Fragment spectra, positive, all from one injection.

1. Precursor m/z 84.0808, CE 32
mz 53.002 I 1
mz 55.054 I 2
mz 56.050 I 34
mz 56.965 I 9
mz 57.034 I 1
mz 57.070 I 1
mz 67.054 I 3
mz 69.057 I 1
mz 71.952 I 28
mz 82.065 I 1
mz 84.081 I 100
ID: Composition C5H10N+; not identified further. A better scan would help confirm this. The spectrum may be mixed. Retention time: 6.7 min.

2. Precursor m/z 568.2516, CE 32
mz 56.050 I 8 ion C3H6N+
mz 60.045 I 9 ion C2H6NO+
mz 70.065 I 52 ion C4H8N+
mz 72.081 I 39 ion C4H10N+
mz 74.060 I 10 ion C3H8NO+
mz 84.045 I 56 ion C4H6NO+
mz 84.081 I 35 ion C5H10N+
mz 86.097 I 61 ion C5H12N+
mz 101.071 I 24 ion C4H9N2O+
mz 102.054 I 16 ion C4H8NO2+
mz 110.072 I 100 ion C5H8N3+
mz 116.070 I 15 ion C5H10NO2+
mz 120.081 I 25 ion C8H10N+
mz 129.103 I 49 ion C6H13N2O+
mz 130.050 I 11 ion C5H8NO3+
mz 136.075 I 35 ion C6H8N4+•
mz 143.084 I 10
mz 147.077 I 11 ion C5H11N2O3+
mz 156.075 I 8
mz 161.094 I 8
mz 164.118 I 7 ion C9H14N3+
mz 166.060 I 10 ion C7H8N3O2+
mz 209.142 I 7
mz 213.094 I 10
mz 235.118 I 11
mz 302.784 I 10
mz 310.151 I 7 ion C13H20N5O4+
ID: Likely formula C27H33N7O7 ([M+H]+, ion C27H34N7O7+). Class: Polypeptides. A better scan would help confirm this. The spectrum may be mixed. Retention time: 6.7 min.
Ranked candidates for C27H33N7O7 [M+H]+: O=C(O)CNC(=O)C(Cc1cnc[nH]1)NC(=O)C1CCCN1C(=O)C(Cc1ccccc1)NC(=O)C1CCC(=O)N1 (in silico) (0.20); other (0.80)

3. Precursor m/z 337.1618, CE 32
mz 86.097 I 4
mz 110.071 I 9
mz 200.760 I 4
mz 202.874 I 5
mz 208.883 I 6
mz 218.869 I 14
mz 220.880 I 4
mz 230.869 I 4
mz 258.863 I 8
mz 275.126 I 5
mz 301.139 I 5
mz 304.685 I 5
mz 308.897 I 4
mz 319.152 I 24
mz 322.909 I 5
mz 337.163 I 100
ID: Mass differences fit H2O to 319.152. Fragments with one fitting formula: 110.071 C5H8N3+, 86.097 C5H12N+. Possible markers: 110.071 (histidine immonium), 86.097 (leucine or isoleucine immonium). Retention time: 6.7 min.

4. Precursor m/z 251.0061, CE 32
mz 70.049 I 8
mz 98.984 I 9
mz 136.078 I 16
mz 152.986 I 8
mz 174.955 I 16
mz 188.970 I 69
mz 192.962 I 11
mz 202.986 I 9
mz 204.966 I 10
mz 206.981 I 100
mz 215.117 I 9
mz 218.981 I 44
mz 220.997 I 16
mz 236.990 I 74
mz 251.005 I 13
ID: Likely inorganic or metal-containing ion. Retention time: 6.7 min.

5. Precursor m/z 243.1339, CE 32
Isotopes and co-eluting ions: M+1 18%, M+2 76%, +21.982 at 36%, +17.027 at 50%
mz 84.044 I 70 ion C4H6NO+
mz 84.960 I 16
mz 86.096 I 100 ion C5H12N+
mz 100.112 I 15 ion C6H14N+
mz 104.107 I 43 ion C5H14NO+
mz 110.072 I 13
mz 129.067 I 16 ion C5H9N2O2+
mz 132.102 I 80 ion C6H14NO2+
mz 140.173 I 9
mz 141.068 I 15
mz 152.019 I 8
mz 183.116 I 22
mz 183.910 I 19
mz 184.912 I 26
mz 196.921 I 19
mz 197.129 I 86 ion C10H17N2O2+ loss of CH2O2
mz 198.906 I 11
mz 202.875 I 11
mz 210.940 I 12
mz 214.931 I 17
mz 216.916 I 10
mz 220.886 I 14
mz 225.130 I 10
mz 228.926 I 8
mz 228.952 I 12
mz 229.001 I 57
mz 230.997 I 14
mz 243.135 I 71 ion C11H19N2O4+ (precursor)
ID: Likely formula C11H18N2O4 ([M+H]+, ion C11H19N2O4+). Class: Carboxylic acids and derivatives. Retention time: 6.7 min.
Ranked candidates for C11H18N2O4 [M+H]+: Pyroglutamylleucine, CC(C)CC(NC(=O)C1CCC(=O)N1)C(=O)O (0.15); PyroglutamylIsoleucine, CCC(C)C(NC(=O)C1CCC(=O)N1)C(=O)O (0.05); other (0.80)

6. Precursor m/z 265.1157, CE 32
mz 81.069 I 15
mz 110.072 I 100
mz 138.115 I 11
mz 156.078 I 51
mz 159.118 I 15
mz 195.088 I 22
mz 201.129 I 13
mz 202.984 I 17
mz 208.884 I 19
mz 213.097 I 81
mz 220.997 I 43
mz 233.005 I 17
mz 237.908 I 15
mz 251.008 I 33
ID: Composition C11H18N2NaO4+; not identified further. This ion alone may not settle the call. The spectrum may be mixed. Retention time: 6.7 min.

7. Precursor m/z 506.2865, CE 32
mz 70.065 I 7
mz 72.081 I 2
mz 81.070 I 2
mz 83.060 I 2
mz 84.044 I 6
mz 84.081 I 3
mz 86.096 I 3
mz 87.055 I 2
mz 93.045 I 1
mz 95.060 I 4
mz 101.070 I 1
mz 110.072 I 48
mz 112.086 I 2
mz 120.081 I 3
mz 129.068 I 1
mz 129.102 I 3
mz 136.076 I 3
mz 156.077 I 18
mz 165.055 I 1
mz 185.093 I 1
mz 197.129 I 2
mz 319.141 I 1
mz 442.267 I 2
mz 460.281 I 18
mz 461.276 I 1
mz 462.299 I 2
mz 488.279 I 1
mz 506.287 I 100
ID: Mass differences fit CH2O2 to 460.281. Fragments with one fitting formula: 156.077 C6H10N3O2+, 136.076 C8H10NO+, 129.102 C6H13N2O+, 120.081 C8H10N+, 110.072 C5H8N3+, 95.060 C5H7N2+, 86.096 C5H12N+, 84.081 C5H10N+, 84.044 C4H6NO+, 70.065 C4H8N+. Possible markers: 110.072 (histidine immonium). The spectrum may be mixed. Retention time: 6.7 min.

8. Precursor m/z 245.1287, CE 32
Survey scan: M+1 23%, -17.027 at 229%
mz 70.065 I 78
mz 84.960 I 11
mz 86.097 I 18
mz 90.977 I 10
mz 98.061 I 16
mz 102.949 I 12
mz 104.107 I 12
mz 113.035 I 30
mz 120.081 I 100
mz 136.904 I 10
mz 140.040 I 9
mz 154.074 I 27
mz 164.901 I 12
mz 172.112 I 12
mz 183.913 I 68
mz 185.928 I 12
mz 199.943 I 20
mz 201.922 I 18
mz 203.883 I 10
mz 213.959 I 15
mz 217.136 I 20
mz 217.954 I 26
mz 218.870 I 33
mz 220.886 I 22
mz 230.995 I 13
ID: Fragments with one fitting formula: 172.112 C12H14N+, 120.081 C8H10N+, 113.035 C4H5N2O2+, 104.107 C5H14NO+, 98.061 C5H8NO+, 86.097 C5H12N+, 70.065 C4H8N+. Possible markers: 120.081 (phenylalanine immonium), 86.097 (leucine or isoleucine immonium), 70.065 (proline immonium). Retention time: 6.7 min.

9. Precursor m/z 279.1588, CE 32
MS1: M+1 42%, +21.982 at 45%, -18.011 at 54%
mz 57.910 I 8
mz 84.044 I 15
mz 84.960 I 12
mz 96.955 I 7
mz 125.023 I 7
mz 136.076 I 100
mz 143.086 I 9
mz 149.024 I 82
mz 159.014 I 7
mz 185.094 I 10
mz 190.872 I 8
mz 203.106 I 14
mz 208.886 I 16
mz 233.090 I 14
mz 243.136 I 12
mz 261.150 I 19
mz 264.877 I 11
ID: Fragments with one fitting formula: 143.086 C11H11+, 84.044 C4H6NO+. Possible markers: 84.044 (glutamate or glutamine fragment). Retention time: 6.7 min.

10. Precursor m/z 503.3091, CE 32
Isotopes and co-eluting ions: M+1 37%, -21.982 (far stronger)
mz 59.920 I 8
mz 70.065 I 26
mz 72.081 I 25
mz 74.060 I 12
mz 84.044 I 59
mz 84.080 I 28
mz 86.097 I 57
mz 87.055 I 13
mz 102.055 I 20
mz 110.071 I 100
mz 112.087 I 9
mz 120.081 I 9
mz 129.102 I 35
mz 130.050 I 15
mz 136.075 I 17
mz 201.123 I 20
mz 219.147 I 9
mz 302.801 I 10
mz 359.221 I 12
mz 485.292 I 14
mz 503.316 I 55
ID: Fragments with one fitting formula: 130.050 C5H8NO3+, 129.102 C6H13N2O+, 120.081 C8H10N+, 112.087 C5H10N3+, 110.071 C5H8N3+, 102.055 C4H8NO2+, 87.055 C3H7N2O+, 86.097 C5H12N+, 84.080 C5H10N+, 84.044 C4H6NO+, 74.060 C3H8NO+, 72.081 C4H10N+, 70.065 C4H8N+. Possible markers: 110.071 (histidine immonium), 86.097 (leucine or isoleucine immonium), 84.080 (lysine or pipecolate immonium). Retention time: 6.7 min.

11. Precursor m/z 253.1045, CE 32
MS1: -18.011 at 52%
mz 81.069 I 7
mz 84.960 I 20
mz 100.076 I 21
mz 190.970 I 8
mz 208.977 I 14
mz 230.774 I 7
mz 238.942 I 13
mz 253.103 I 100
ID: Likely inorganic or metal-containing ion. A better scan would help confirm this. Retention time: 6.7 min.

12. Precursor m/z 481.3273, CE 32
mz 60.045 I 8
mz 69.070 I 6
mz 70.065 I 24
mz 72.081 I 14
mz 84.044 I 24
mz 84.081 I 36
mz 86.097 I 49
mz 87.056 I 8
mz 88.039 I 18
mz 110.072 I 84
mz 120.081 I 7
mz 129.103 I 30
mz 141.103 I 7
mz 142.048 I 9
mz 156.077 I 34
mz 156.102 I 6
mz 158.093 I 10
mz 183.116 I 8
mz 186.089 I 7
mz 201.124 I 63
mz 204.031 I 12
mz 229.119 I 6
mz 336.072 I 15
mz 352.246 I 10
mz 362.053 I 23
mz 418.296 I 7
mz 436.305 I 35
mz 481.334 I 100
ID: Fragments with one fitting formula: 156.102 C8H14NO2+, 156.077 C6H10N3O2+, 141.103 C7H13N2O+, 129.103 C6H13N2O+, 110.072 C5H8N3+, 88.039 C3H6NO2+, 87.056 C3H7N2O+, 86.097 C5H12N+, 84.081 C5H10N+, 84.044 C4H6NO+, 72.081 C4H10N+, 70.065 C4H8N+, 69.070 C5H9+, 60.045 C2H6NO+. Possible markers: 110.072 (histidine immonium), 86.097 (leucine or isoleucine immonium), 84.081 (lysine or pipecolate immonium). The spectrum may be mixed. Retention time: 6.7 min.

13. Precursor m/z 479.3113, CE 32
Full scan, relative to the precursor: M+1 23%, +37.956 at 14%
mz 70.065 I 4 ion C4H8N+
mz 72.081 I 3 ion C4H10N+
mz 81.070 I 3 ion C6H9+
mz 84.044 I 4 ion C4H6NO+
mz 84.081 I 26 ion C5H10N+
mz 86.097 I 8 ion C5H12N+
mz 108.081 I 2 ion C7H10N+
mz 110.071 I 11
mz 120.081 I 26 ion C8H10N+
mz 129.103 I 11 ion C6H13N2O+
mz 136.077 I 3
mz 319.242 I 4 ion C24H31+
mz 350.241 I 4
mz 363.234 I 5
mz 434.288 I 12
mz 435.321 I 5 ion C25H43N2O4+ loss of CO2
mz 461.295 I 4
mz 479.314 I 100 ion C26H43N2O6+ (precursor)
ID: Composition C26H43N2O6+; not identified further. A better scan would help confirm this. Retention time: 6.7 min.

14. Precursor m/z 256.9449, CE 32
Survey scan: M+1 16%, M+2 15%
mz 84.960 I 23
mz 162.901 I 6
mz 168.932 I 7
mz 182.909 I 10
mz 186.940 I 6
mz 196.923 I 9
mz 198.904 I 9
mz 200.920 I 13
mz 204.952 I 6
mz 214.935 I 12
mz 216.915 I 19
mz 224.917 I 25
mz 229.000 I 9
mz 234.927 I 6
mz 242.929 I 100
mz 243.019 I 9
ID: Likely inorganic or metal-containing ion. Retention time: 6.8 min.

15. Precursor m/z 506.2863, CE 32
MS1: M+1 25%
mz 72.081 I 1
mz 83.061 I 3 ion C4H7N2+
mz 84.044 I 1
mz 84.081 I 2
mz 86.097 I 1
mz 93.045 I 2
mz 95.060 I 3 ion C5H7N2+
mz 110.071 I 40 ion C5H8N3+
mz 111.055 I 1
mz 112.087 I 2 ion C5H10N3+
mz 156.077 I 14 ion C6H10N3O2+
mz 185.095 I 1
mz 201.126 I 1
mz 442.272 I 3 ion C25H36N3O4+ loss of CH2O2 + H2O
mz 460.136 I 1
mz 460.281 I 18 ion C25H38N3O5+ loss of CH2O2
mz 461.262 I 1
mz 462.297 I 1
mz 488.274 I 2 ion C26H38N3O6+ loss of H2O
mz 506.286 I 100 ion C26H40N3O7+ (precursor)
ID: Likely formula C26H39N3O7 ([M+H]+, ion C26H40N3O7+). Retention time: 6.8 min.

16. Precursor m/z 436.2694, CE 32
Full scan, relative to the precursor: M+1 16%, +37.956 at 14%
mz 69.070 I 4 ion C5H9+
mz 70.065 I 11 ion C4H8N+
mz 81.070 I 9 ion C6H9+
mz 84.044 I 5 ion C4H6NO+
mz 84.081 I 5 ion C5H10N+
mz 110.072 I 25
mz 136.076 I 4 ion C8H10NO+
mz 142.160 I 5 ion C9H20N+
mz 187.109 I 5
mz 192.104 I 3
mz 290.092 I 3
mz 302.167 I 4 ion C22H22O+•
mz 320.185 I 8 ion C18H26NO4+
mz 400.248 I 7 ion C24H34NO4+ loss of 2 H2O
mz 418.263 I 13
mz 436.269 I 100 ion C24H38NO6+ (precursor)
ID: Tentative composition C24H38NO6+. Retention time: 6.8 min.
Ranked candidates for C24H37NO6 [M+H]+: CCC(CC1(C)CC(CC)C(C(CC)c2cc[n+](C)cc2C(=O)[O-])O1)C(O)CC(=O)O (0.16); other (0.84)

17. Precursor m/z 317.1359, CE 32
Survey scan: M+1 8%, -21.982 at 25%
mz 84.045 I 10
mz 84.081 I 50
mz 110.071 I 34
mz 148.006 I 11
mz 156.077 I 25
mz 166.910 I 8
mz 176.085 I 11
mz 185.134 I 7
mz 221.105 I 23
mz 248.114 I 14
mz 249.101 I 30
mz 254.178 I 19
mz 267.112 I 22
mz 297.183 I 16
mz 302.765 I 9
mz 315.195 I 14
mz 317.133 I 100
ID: Ranked ion formulas (unconfirmed): C14H17N6O3+, score 0.67. The first would be C14H16N6O3 as [M+H]+. Assuming C14H17N6O3+: assigned ions: 248.114 C11H14N5O2+, 156.077 C6H10N3O2+, 110.071 C5H8N3+, 84.081 C5H10N+, 84.045 C4H6NO+. Retention time: 6.8 min.

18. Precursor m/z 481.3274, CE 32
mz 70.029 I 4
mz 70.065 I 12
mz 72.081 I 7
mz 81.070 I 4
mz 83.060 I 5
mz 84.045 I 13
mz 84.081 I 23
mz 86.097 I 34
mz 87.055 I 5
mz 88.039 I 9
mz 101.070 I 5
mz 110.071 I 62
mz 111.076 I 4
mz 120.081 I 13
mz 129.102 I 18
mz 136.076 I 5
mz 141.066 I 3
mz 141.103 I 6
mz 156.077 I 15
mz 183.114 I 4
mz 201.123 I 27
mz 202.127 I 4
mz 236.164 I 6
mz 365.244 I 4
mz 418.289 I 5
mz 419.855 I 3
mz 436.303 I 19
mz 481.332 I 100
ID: Fragments with one fitting formula: 156.077 C6H10N3O2+, 141.066 C6H9N2O2+, 136.076 C8H10NO+, 129.102 C6H13N2O+, 120.081 C8H10N+, 110.071 C5H8N3+, 88.039 C3H6NO2+, 87.055 C3H7N2O+, 86.097 C5H12N+, 84.081 C5H10N+, 84.045 C4H6NO+, 83.060 C4H7N2+, 81.070 C6H9+, 72.081 C4H10N+, 70.065 C4H8N+, 70.029 C3H4NO+. Possible markers: 120.081 (phenylalanine immonium), 110.071 (histidine immonium), 86.097 (leucine or isoleucine immonium). The spectrum may be mixed. Retention time: 6.8 min.

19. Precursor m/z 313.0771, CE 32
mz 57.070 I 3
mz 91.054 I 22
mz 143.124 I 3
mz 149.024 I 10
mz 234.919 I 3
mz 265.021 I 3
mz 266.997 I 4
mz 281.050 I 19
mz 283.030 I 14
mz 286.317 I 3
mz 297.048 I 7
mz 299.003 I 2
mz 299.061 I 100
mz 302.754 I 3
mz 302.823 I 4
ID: Fragments with one fitting formula: 91.054 C7H7+. Possible markers: 91.054 (benzyl or tropylium). The spectrum may be mixed. Retention time: 6.8 min.

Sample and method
Instrument: Thermo Q Exactive HF-X Orbitrap
This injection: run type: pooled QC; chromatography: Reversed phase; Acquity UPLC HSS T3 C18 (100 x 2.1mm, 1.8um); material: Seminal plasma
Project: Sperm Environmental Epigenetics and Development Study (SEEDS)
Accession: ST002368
